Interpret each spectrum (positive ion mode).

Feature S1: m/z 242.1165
104.1069 / 100 [C5H14NO+]
124.9999 / 39 [C2H6O4P+]
86.0964 / 30 [C5H12N+]
184.0734 / 30 [C5H15NO4P+ loss of C3H6O]
60.0805 / 14 [C3H10N+]
166.0627 / 8 [C5H13NO3P+ loss of C3H8O2]
242.1136 / 4 [C8H21NO5P+ precursor]
45.0329 / 3
-> Ion C8H21NO5P+, likely [M+H]+ of C8H20NO5P; structure open. RT 836 s.
Candidates, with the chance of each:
  0.17 C[N+](C)(C)CCOP(=O)(O)OCCCO as [M+H]+
  0.10 CC(O)COP(=O)([O-])OCC[N+](C)(C)C as [M+H]+ (in silico)
  0.05 CC(CO)OP(=O)([O-])OCC[N+](C)(C)C as [M+H]+ (in silico)
  0.68 none of these

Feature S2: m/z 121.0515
121.0506 / 100 [C5H5N4+ precursor]
94.0399 / 54 [C4H4N3+ loss of HCN]
67.0286 / 12 [C3H3N2+ loss of C2H2N2]
52.0178 / 4 [C3H2N+ loss of C2H3N3]
43.0291 / 2
-> [M+H]+ of C5H4N4, probably Purine, c1ncc2nc[nH]c2n1. RT 837 s.
Candidates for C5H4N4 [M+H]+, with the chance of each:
  0.86 Purine, c1ncc2nc[nH]c2n1
  0.14 none of these

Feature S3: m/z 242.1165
104.1069 / 100 [C5H14NO+]
124.9997 / 43 [C2H6O4P+]
184.0730 / 31 [C5H15NO4P+ loss of C3H6O]
86.0961 / 29 [C5H12N+]
60.0805 / 10 [C3H10N+]
166.0629 / 7 [C5H13NO3P+ loss of C3H8O2]
98.9837 / 3
242.1131 / 2 [C8H21NO5P+ precursor]
-> Ion C8H21NO5P+, likely [M+H]+ of C8H20NO5P; structure open. RT 839 s.
Candidates, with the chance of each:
  0.17 C[N+](C)(C)CCOP(=O)(O)OCCCO as [M+H]+
  0.10 CC(O)COP(=O)([O-])OCC[N+](C)(C)C as [M+H]+ (in silico)
  0.05 CC(CO)OP(=O)([O-])OCC[N+](C)(C)C as [M+H]+ (in silico)
  0.68 none of these

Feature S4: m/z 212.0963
58.0649 / 100 [C3H8N+ dimethyliminium]
41.0382 / 52 [C3H5+]
72.0805 / 25 [C4H10N+]
45.0331 / 18 [C2H5O+]
44.0491 / 15 [C2H6N+]
88.0754 / 14 [C4H10NO+]
46.0650 / 10 [C2H8N+]
59.0485 / 6 [C3H7O+]
70.0649 / 5 [C4H8N+]
123.0107 / 4 [C3H7O3S+ loss of C4H11NO]
42.0336 / 3
57.0569 / 3
86.0963 / 3
56.0492 / 2
-> [M]+ of C7H18NO4S, probably C[N+](C)(CCO)CCCS(=O)(=O)[O-]. Class: Organic sulfonic acids and derivatives. RT 855 s.
Candidates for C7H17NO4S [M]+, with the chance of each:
  0.81 C[N+](C)(CCO)CCCS(=O)(=O)[O-]
  0.19 none of these

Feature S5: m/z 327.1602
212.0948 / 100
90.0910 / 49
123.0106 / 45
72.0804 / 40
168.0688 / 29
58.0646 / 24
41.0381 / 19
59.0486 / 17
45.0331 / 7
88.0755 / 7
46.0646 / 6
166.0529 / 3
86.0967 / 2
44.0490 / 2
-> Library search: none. Tentative formulas, best first: C12H27N2O6S+ (score 0.77, explains 98%). Top candidate: [M+H]+ of C12H26N2O6S. If C12H27N2O6S+: assigned ions: 212.0948 C7H18NO4S+, 168.0688 C5H14NO3S+, 123.0106 C3H7O3S+, 90.0910 C4H12NO+, 88.0755 C4H10NO+, 72.0804 C4H10N+, 59.0486 C3H7O+, 58.0646 C3H8N+, 46.0646 C2H8N+, 45.0331 C2H5O+, 41.0381 C3H5+. RT 860 s.

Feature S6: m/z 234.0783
144.9931 / 100 [C3H6NaO3S+ loss of C4H11NO]
112.0720 / 13
234.0760 / 11 [C7H17NNaO4S+ precursor]
188.1017 / 5
173.0978 / 4
85.0642 / 3
114.0659 / 3
84.0794 / 3
156.0609 / 3
116.0681 / 3
123.0781 / 2
60.0438 / 2
196.0932 / 2
174.1010 / 2
103.0212 / 2
130.0809 / 2
97.0614 / 2
117.0652 / 2
151.8598 / 2
-> Ion C7H17NNaO4S+, likely [M+Na]+ of C7H17NO4S; structure open. Class: Organic sulfonic acids and derivatives. A better scan would help confirm this. RT 862 s.
Candidates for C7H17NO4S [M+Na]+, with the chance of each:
  0.48 C[N+](C)(CCO)CCCS(=O)(=O)[O-]
  0.52 none of these

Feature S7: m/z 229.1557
229.1549 / 100 [C11H21N2O3+ precursor]
70.0650 / 66 [C4H8N+]
142.0862 / 64 [C7H12NO2+ loss of C4H9NO]
60.0806 / 16 [C3H10N+]
58.0650 / 10 [C3H8N+]
114.0549 / 8 [C5H8NO2+]
124.0755 / 8 [C7H10NO+]
132.0658 / 3 [C5H10NO3+ loss of C6H11N]
59.0726 / 3
170.0803 / 3 [C8H12NO3+ loss of C3H9N]
-> Tentatively Tmap, CC(C(=O)N1CCCC1C(=O)[O-])[N+](C)(C)C or a related isomer (C11H21N2O3, [M]+). Class: Carboxylic acids and derivatives. RT 869 s.
Candidates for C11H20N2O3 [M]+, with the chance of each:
  0.45 Tmap, CC(C(=O)N1CCCC1C(=O)[O-])[N+](C)(C)C
  0.55 none of these

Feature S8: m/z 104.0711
86.0597 / 100 [C4H8NO+ loss of H2O]
57.0333 / 49 [C3H5O+ loss of CH5NO]
104.0707 / 28 [C4H10NO2+ precursor]
58.0645 / 15 [C3H8N+ loss of CH2O2]
75.0442 / 9 [C3H7O2+ loss of CH3N]
45.0329 / 6 [C2H5O+ loss of C2H5NO]
-> Tentatively 3-aminoisobutanoic acid, CC(CN)C(=O)O or a related isomer (C4H9NO2, [M+H]+). RT 872 s.
Candidates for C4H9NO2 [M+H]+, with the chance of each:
  0.40 3-aminoisobutanoic acid, CC(CN)C(=O)O
  0.60 none of these

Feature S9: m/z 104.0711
57.0333 / 100 [C3H5O+ loss of CH5NO]
45.0335 / 33 [C2H5O+ loss of C2H5NO]
60.0810 / 24 [C3H10N+ loss of CO2]
41.0386 / 17 [C3H5+ loss of CH5NO2]
58.0646 / 17 [C3H8N+ loss of CH2O2]
44.0496 / 9 [C2H6N+ loss of C2H4O2]
86.0575 / 9
43.0160 / 6
77.0356 / 6
51.0231 / 6 [C4H3+ loss of 2 H2O + NH3]
77.0115 / 3
-> Likely 3-aminoisobutanoic acid, CC(CN)C(=O)O or a close isomer (C4H9NO2, [M+H]+). Class: Carboxylic acids and derivatives. RT 876 s.
Candidates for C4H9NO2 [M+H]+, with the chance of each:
  0.46 3-aminoisobutanoic acid, CC(CN)C(=O)O
  0.54 none of these

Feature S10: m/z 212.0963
58.0650 / 100 [C3H8N+ dimethyliminium]
41.0382 / 49 [C3H5+]
72.0805 / 20 [C4H10N+]
45.0332 / 16 [C2H5O+]
44.0492 / 14 [C2H6N+]
88.0756 / 13 [C4H10NO+]
46.0648 / 9 [C2H8N+]
59.0487 / 7 [C3H7O+]
42.0334 / 5 [C2H4N+]
70.0649 / 4 [C4H8N+]
123.0109 / 3
57.0570 / 3
-> [M]+ of C7H18NO4S, probably C[N+](C)(CCO)CCCS(=O)(=O)[O-]. Class: Organic sulfonic acids and derivatives. RT 882 s.
Candidates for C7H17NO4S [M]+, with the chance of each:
  0.81 C[N+](C)(CCO)CCCS(=O)(=O)[O-]
  0.19 none of these

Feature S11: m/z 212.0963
58.0649 / 100 [C3H8N+ dimethyliminium]
41.0382 / 49 [C3H5+]
72.0804 / 23 [C4H10N+]
45.0330 / 15 [C2H5O+]
88.0754 / 15 [C4H10NO+]
44.0491 / 14 [C2H6N+]
46.0649 / 10 [C2H8N+]
59.0488 / 7 [C3H7O+]
70.0647 / 5 [C4H8N+]
123.0109 / 5 [C3H7O3S+ loss of C4H11NO]
42.0332 / 4 [C2H4N+]
57.0571 / 2
-> [M]+ of C7H18NO4S, probably C[N+](C)(CCO)CCCS(=O)(=O)[O-]. Class: Organic sulfonic acids and derivatives. RT 885 s.
Candidates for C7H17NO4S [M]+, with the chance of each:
  0.81 C[N+](C)(CCO)CCCS(=O)(=O)[O-]
  0.19 none of these

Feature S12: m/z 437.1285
437.1257 / 100 [C24H22ClN2O4+ precursor]
377.1047 / 31 [C22H18ClN2O2+ loss of C2H4O2]
305.0839 / 18 [C19H14ClN2+]
347.0959 / 17
72.0802 / 11 [C4H10N+]
287.0724 / 10
85.0653 / 8 [C5H9O+]
258.0608 / 7
69.0332 / 7 [C4H5O+]
70.0629 / 6
212.0928 / 6
212.1298 / 5 [C14H16N2+•]
277.0810 / 5
84.0798 / 5 [C5H10N+]
419.1118 / 5
166.0591 / 5
348.2089 / 5
60.0448 / 5 [C2H6NO+]
139.0939 / 5
190.0149 / 4
143.0783 / 4
109.0284 / 4 [C6H5O2+]
-> Best ion formula, uncertain: C24H22ClN2O4+. RT 890 s.

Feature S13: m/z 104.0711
57.0331 / 100 [C3H5O+ loss of CH5NO]
60.0798 / 46 [C3H10N+ loss of CO2]
45.0327 / 38 [C2H5O+ loss of C2H5NO]
41.0376 / 23 [C3H5+ loss of CH5NO2]
86.0594 / 17 [C4H8NO+ loss of H2O]
45.0584 / 15
58.0655 / 13 [C3H8N+ loss of CH2O2]
75.0427 / 12
59.0462 / 10
44.0475 / 9
43.0159 / 7
44.9958 / 3
62.0595 / 3
-> Ion C4H10NO2+, likely [M+H]+ of C4H9NO2; structure open. A better scan would help confirm this. RT 906 s.
Candidates, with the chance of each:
  0.09 3-aminoisobutanoic acid, CC(CN)C(=O)O as [M+H]+
  0.05 carboxy(trimethyl)azanium, C[N+](C)(C)C(=O)O as [M]+
  0.03 gamma-Aminobutyric acid, NCCCC(=O)O as [M+H]+
  0.83 none of these

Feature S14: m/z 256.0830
124.0390 / 100 [C6H6NO2+ (piece *[n+]1cccc(C(=O)[O-])c1)]
80.0494 / 19 [C5H6N+]
57.0332 / 18 [C3H5O+]
78.0336 / 17 [C5H4N+]
55.0178 / 9 [C3H3O+]
45.0330 / 8 [C2H5O+]
43.0173 / 8 [C2H3O+]
71.0126 / 7 [C3H3O2+]
69.0333 / 6 [C4H5O+]
41.0380 / 5 [C3H5+]
106.0285 / 5 [C6H4NO+]
61.0280 / 4 [C2H5O2+]
85.0278 / 4 [C4H5O2+]
73.0282 / 3
-> [M]+ of C11H14NO6, probably ribosylnicotinic acid, O=C([O-])c1ccc[n+](C2OC(CO)C(O)C2O)c1. Class: Organooxygen compounds. RT 912 s.
Candidates, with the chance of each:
  0.79 ribosylnicotinic acid, O=C([O-])c1ccc[n+](C2OC(CO)C(O)C2O)c1 as [M]+
  0.04 O=C([O-])c1ccc[n+](C2OCC(O)C(O)C2O)c1 as [M+H]+
  0.17 none of these

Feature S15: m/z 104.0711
86.0600 / 100 [C4H8NO+ loss of H2O]
57.0328 / 50 [C3H5O+ loss of CH5NO]
104.0709 / 20 [C4H10NO2+ precursor]
75.0433 / 6 [C3H7O2+ loss of CH3N]
87.0392 / 2
58.0628 / 2
-> Tentatively 3-aminoisobutanoic acid, CC(CN)C(=O)O or a related isomer (C4H9NO2, [M+H]+). RT 912 s.
Candidates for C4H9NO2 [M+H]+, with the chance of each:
  0.39 3-aminoisobutanoic acid, CC(CN)C(=O)O
  0.61 none of these

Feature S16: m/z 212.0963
58.0650 / 100 [C3H8N+ dimethyliminium]
41.0382 / 46 [C3H5+]
72.0806 / 24 [C4H10N+]
45.0332 / 17 [C2H5O+]
44.0492 / 14 [C2H6N+]
88.0756 / 12 [C4H10NO+]
46.0647 / 10 [C2H8N+]
59.0489 / 6 [C3H7O+]
70.0651 / 5 [C4H8N+]
123.0103 / 5 [C3H7O3S+ loss of C4H11NO]
42.0336 / 4
86.0963 / 3
57.0573 / 2
-> [M]+ of C7H18NO4S, probably C[N+](C)(CCO)CCCS(=O)(=O)[O-]. Class: Organic sulfonic acids and derivatives. RT 915 s.
Candidates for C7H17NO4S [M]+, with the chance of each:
  0.81 C[N+](C)(CCO)CCCS(=O)(=O)[O-]
  0.19 none of these

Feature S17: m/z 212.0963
58.0649 / 100 [C3H8N+ dimethyliminium]
41.0382 / 51 [C3H5+]
72.0805 / 23 [C4H10N+]
45.0331 / 18 [C2H5O+]
88.0755 / 14 [C4H10NO+]
44.0492 / 13 [C2H6N+]
46.0649 / 8 [C2H8N+]
59.0490 / 7 [C3H7O+]
123.0105 / 4 [C3H7O3S+ loss of C4H11NO]
70.0651 / 4 [C4H8N+]
42.0335 / 4
57.0570 / 3
-> [M]+ of C7H18NO4S, probably C[N+](C)(CCO)CCCS(=O)(=O)[O-]. Class: Organic sulfonic acids and derivatives. RT 919 s.
Candidates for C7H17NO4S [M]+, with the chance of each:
  0.81 C[N+](C)(CCO)CCCS(=O)(=O)[O-]
  0.19 none of these

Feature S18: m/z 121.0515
121.0508 / 100 [C5H5N4+ precursor]
94.0398 / 45 [C4H4N3+ loss of HCN]
67.0290 / 11 [C3H3N2+ loss of C2H2N2]
52.0177 / 2 [C3H2N+ loss of C2H3N3]
43.0286 / 1
-> [M+H]+ of C5H4N4, probably Purine, c1ncc2nc[nH]c2n1. RT 928 s.
Candidates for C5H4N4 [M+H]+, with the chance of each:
  0.86 Purine, c1ncc2nc[nH]c2n1
  0.14 none of these

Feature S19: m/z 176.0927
176.0917 / 100 [C7H14NO4+ precursor]
116.0707 / 79 [C5H10NO2+ loss of C2H4O2]
98.0597 / 55 [C5H8NO+ loss of C2H6O3]
87.0440 / 42 [C4H7O2+ (piece *CCCC(=O)O)]
140.0703 / 28 [C7H10NO2+ loss of 2 H2O]
90.0545 / 19 [C3H8NO2+ loss of C4H6O2]
118.0855 / 10 [C5H12NO2+ loss of C2H2O2]
43.0167 / 4
72.0443 / 4 [C3H6NO+]
158.0806 / 3
70.0653 / 2
114.0546 / 2
-> [M+H]+ of C7H13NO4, probably Spermidic acid, O=C(O)CCCNCCC(=O)O. Class: Carboxylic acids and derivatives. RT 933 s.
Candidates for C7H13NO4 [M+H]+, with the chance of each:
  0.71 Spermidic acid, O=C(O)CCCNCCC(=O)O
  0.29 none of these

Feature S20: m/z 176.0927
176.0914 / 100 [C7H14NO4+ precursor]
116.0704 / 76 [C5H10NO2+ loss of C2H4O2]
87.0436 / 49 [C4H7O2+ (piece *CCCC(=O)O)]
98.0597 / 48 [C5H8NO+ loss of C2H6O3]
140.0703 / 29 [C7H10NO2+ loss of 2 H2O]
90.0547 / 19 [C3H8NO2+ loss of C4H6O2]
118.0861 / 8 [C5H12NO2+ loss of C2H2O2]
72.0440 / 4 [C3H6NO+]
158.0812 / 4 [C7H12NO3+ loss of H2O]
43.0174 / 2
114.0548 / 2
70.0636 / 2
-> [M+H]+ of C7H13NO4, probably Spermidic acid, O=C(O)CCCNCCC(=O)O. Class: Carboxylic acids and derivatives. RT 934 s.
Candidates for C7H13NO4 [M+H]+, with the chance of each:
  0.71 Spermidic acid, O=C(O)CCCNCCC(=O)O
  0.29 none of these

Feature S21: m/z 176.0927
98.0597 / 100 [C5H8NO+ loss of C2H6O3]
87.0436 / 73 [C4H7O2+ (piece *CCCC(=O)O)]
116.0701 / 31 [C5H10NO2+ loss of C2H4O2]
70.0646 / 29 [C4H8N+]
43.0173 / 24 [C2H3O+]
45.0330 / 15 [C2H5O+]
118.0858 / 7 [C5H12NO2+ loss of C2H2O2]
86.0592 / 6 [C4H8NO+ loss of C3H6O3]
69.0332 / 4 [C4H5O+]
72.0442 / 3
68.0479 / 2
-> [M+H]+ of C7H13NO4, probably Spermidic acid, O=C(O)CCCNCCC(=O)O. Class: Carboxylic acids and derivatives. RT 935 s.
Candidates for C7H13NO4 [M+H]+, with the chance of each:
  0.71 Spermidic acid, O=C(O)CCCNCCC(=O)O
  0.29 none of these

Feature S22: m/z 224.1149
74.0597 / 100 [C3H8NO+]
86.0599 / 69 [C4H8NO+]
188.0914 / 63 [C8H14NO4+ loss of 2 H2O]
62.0597 / 43 [C2H8NO+]
206.1020 / 42 [C8H16NO5+ loss of H2O]
93.0694 / 37 [C7H9+]
140.0706 / 29 [C7H10NO2+ loss of CH8O4]
44.0491 / 29 [C2H6N+]
128.0705 / 26 [C6H10NO2+ loss of C2H8O4]
97.0282 / 24 [C5H5O2+]
56.0489 / 18 [C3H6N+]
58.0649 / 16 [C3H8N+]
158.0808 / 14 [C7H12NO3+ loss of CH6O3]
165.0546 / 14
126.0543 / 14 [C6H8NO2+ loss of C2H10O4]
85.0278 / 12 [C4H5O2+]
79.0542 / 11 [C6H7+]
72.0445 / 11 [C3H6NO+]
103.0386 / 11 [C4H7O3+]
100.0753 / 10 [C5H10NO+]
121.0655 / 10
99.0435 / 9 [C5H7O2+]
-> Ion C8H18NO6+, likely [M+H]+ of C8H17NO6; structure open. Class: Organooxygen compounds. RT 950 s.

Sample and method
Organism: Mus musculus
MS platform: Agilent 6545 series quadrupole
Sample: time: day 7; mouse group: B; material: feces; strain: C57BL/6
Dataset: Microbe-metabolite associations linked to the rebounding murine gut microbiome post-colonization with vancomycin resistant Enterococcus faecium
